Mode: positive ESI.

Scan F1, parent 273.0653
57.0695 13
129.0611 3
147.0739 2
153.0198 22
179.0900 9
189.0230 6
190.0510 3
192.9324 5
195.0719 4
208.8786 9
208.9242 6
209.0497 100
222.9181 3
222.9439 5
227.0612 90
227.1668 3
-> Losses from the precursor: CH2O2 + H2O to 209.0497. Ranked ion formulas (unconfirmed): C8H19O6P2+ (score 0.30, explains 58%); C9H13N4O4S+ (score 0.17, explains 66%). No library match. RT 10.6 min.

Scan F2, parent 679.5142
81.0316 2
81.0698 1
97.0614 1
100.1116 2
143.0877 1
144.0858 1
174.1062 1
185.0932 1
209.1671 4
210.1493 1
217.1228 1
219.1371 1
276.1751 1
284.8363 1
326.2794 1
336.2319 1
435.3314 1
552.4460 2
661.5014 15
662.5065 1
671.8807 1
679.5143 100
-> Tentative composition C36H67N6O6+. Confidence 0.56. RT 11.1 min.
Peaks:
  679.5143: C36H67N6O6+ precursor
  661.5014: C36H65N6O5+ (loss of H2O)
  552.4460: C30H58N5O4+
  336.2319: C23H30NO+
  276.1751: C20H22N+
  217.1228: C14H17O2+
  210.1493: C12H20NO2+
  185.0932: C8H13N2O3+
  100.1116: C6H14N+
  81.0698: C6H9+
  81.0316: C3H3N3+•
Possible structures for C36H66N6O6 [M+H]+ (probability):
  21% O=C1CCCCC(=O)NCCCCCCNC(=O)CCCCC(=O)NCCCCCCNC(=O)CCCCC(=O)NCCCCCCN1
  9% O=C1CCCCCNC(=O)CCCCCNC(=O)CCCCCNC(=O)CCCCCNC(=O)CCCCCNC(=O)CCCCCN1
  70% other

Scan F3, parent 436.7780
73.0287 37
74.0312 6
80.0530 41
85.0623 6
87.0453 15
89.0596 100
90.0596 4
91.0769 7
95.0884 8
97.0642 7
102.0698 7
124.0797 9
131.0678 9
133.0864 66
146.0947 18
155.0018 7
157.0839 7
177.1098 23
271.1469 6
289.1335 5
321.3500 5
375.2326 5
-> No confident formula. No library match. RT 10.7 min.

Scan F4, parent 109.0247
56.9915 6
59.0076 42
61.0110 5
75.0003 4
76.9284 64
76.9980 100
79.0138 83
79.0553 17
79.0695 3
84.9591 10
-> Losses from the precursor: CH2O to 79.0138, CH4O to 76.9980. No confident formula. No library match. RT 10.4 min.

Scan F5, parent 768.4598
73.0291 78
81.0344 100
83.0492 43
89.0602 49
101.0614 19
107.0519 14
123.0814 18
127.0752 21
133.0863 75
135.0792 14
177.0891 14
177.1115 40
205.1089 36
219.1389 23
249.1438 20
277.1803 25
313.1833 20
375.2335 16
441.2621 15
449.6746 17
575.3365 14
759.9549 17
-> No confident formula. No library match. RT 10.6 min.

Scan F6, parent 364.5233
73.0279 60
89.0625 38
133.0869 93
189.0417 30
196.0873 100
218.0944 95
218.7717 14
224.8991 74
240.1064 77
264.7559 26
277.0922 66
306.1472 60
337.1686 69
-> No confident formula. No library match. RT 11.3 min.

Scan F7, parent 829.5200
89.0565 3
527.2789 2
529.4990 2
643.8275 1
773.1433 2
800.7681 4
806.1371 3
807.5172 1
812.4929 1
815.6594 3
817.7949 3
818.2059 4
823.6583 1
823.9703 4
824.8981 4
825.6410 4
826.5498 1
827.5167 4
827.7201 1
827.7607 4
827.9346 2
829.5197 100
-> Tentative composition C36H78NO19+. The selected precursor is its M+1 isotope peak. RT 10.5 min.

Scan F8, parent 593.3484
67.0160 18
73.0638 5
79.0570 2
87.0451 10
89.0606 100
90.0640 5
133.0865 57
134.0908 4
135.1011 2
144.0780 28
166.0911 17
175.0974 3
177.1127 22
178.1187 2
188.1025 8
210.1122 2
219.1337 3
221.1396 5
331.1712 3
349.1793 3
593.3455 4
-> No confident formula. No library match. RT 11.5 min.

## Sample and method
Instrument: 6545 Q-TOF LC/MS
Study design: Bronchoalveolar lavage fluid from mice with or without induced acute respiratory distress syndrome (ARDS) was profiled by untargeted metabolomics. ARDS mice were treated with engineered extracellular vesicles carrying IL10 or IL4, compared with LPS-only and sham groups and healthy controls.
Preparation in this study: BALF extracted with chloroform-methanol-water (1:3:1); LC-MS/MS on Agilent 6545 Q-TOF, Poroshell 120 SB-C18 column (2.1x100 mm, 2.7 um), positive mode.
Sample metadata: run type: pooled QC
Title: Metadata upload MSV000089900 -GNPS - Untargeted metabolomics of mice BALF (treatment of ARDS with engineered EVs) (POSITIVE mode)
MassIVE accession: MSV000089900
